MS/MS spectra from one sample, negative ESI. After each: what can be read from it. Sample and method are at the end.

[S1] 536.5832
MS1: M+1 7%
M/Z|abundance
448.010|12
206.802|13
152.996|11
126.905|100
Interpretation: Reads as inorganic or metal-containing ion. This scan alone may not settle the call. Observed at 342 s.

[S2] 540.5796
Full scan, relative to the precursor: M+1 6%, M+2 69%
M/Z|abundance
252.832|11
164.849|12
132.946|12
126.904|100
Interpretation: Reads as inorganic or metal-containing ion. This scan alone may not settle the call. Observed at 343 s.

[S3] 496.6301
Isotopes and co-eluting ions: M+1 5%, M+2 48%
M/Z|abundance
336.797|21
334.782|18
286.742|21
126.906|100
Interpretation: Reads as inorganic or metal-containing ion. Observed at 346 s.

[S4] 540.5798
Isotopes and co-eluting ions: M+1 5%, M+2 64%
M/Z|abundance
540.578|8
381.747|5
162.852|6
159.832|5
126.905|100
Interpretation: Reads as inorganic or metal-containing ion. This scan alone may not settle the call. Observed at 346 s.

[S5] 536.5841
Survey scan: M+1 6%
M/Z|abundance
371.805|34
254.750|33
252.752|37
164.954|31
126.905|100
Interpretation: Reads as inorganic or metal-containing ion. This scan alone may not settle the call. Observed at 346 s.

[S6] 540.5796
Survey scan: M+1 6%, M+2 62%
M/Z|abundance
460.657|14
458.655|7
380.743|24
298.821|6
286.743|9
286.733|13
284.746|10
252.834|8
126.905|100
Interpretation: Reads as inorganic or metal-containing ion. This scan alone may not settle the call. Observed at 347 s.

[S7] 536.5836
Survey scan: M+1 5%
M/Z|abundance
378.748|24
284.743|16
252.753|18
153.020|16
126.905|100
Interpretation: Reads as inorganic or metal-containing ion. Observed at 347 s.

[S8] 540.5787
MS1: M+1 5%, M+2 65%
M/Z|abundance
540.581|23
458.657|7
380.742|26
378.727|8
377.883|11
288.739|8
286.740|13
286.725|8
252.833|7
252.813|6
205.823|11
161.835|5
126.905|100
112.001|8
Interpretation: Reads as inorganic or metal-containing ion. This scan alone may not settle the call. Observed at 350 s.

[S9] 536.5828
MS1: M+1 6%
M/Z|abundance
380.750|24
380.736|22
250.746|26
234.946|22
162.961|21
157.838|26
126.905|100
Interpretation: Reads as inorganic or metal-containing ion. This scan alone may not settle the call. Observed at 350 s.

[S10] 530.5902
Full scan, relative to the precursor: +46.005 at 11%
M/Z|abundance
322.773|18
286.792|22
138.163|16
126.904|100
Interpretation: Reads as inorganic or metal-containing ion. This scan alone may not settle the call. Observed at 353 s.

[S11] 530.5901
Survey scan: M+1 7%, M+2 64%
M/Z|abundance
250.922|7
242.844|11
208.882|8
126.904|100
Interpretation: Reads as inorganic or metal-containing ion. This scan alone may not settle the call. Observed at 354 s.

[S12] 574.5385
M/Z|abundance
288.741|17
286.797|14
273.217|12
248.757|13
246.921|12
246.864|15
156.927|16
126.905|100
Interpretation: Reads as inorganic or metal-containing ion. This scan alone may not settle the call. Observed at 354 s.

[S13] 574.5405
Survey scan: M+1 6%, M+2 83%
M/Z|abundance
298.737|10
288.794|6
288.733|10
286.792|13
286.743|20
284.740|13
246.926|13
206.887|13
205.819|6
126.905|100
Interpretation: Reads as inorganic or metal-containing ion. Observed at 355 s.

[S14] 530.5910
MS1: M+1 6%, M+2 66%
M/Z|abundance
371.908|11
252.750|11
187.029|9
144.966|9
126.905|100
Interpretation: Reads as inorganic or metal-containing ion. This scan alone may not settle the call. Observed at 355 s.

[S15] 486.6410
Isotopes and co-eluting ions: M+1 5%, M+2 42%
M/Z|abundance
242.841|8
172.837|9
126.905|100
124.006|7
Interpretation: Reads as inorganic or metal-containing ion. This scan alone may not settle the call. Observed at 355 s.

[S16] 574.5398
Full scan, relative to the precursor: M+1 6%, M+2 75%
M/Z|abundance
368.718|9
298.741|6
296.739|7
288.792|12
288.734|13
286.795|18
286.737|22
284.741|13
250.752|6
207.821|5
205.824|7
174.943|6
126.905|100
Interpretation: Reads as inorganic or metal-containing ion. Observed at 357 s.

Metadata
Organism: Asparagopsis taxiformis
Acquired on: Bruker timsTOF
Study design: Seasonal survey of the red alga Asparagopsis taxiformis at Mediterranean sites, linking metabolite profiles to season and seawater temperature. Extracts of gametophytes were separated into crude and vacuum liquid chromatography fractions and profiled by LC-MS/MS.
Extract: crude extract
Material: gametophyte thalli
Time: Summer
Sampling year: 2021
Data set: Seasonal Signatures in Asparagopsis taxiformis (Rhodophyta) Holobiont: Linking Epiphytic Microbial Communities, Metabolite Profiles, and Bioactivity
